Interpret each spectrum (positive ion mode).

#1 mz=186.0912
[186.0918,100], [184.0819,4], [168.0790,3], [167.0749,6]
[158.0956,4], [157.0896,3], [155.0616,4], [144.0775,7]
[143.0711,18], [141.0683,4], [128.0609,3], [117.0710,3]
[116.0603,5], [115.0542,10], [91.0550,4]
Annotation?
Ion formula probably C12H12NO+. This spectrum alone may not be enough to confirm it. Elutes at 153 s.

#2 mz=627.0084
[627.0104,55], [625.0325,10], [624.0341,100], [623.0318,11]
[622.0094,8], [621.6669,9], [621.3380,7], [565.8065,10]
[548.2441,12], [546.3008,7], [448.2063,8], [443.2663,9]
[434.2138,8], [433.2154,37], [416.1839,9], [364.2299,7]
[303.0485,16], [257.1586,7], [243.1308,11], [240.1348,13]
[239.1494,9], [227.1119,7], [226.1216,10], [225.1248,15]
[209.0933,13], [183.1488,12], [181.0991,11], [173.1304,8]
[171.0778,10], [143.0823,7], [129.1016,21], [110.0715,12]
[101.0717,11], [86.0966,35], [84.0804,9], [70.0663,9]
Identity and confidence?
By mass alone: 101.0717 C4H9N2O+, 86.0966 C5H12N+, 84.0804 C5H10N+. Commonly read as 86.0966 (leucine or isoleucine immonium), though other structures fit. Elutes at 210 s.

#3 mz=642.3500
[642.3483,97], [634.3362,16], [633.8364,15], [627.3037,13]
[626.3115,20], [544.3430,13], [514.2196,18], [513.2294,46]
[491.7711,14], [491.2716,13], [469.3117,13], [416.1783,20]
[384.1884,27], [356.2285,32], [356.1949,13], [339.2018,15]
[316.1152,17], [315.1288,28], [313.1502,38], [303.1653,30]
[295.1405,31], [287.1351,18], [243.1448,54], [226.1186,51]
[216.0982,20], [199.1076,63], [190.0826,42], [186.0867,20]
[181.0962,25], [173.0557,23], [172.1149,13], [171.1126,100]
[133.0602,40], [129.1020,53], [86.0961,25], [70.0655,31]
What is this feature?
Ion formula probably C32H52NO12+. This spectrum alone may not be enough to confirm it. Elutes at 230 s.

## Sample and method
Source given for the study: food metagenome
Mass spectrometer: maXis
Preparation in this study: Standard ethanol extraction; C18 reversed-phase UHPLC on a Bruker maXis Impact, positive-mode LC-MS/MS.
Sample: method: C18 RP-UHPLC, positive mode, maXis Impact; extract: ethanol
Title: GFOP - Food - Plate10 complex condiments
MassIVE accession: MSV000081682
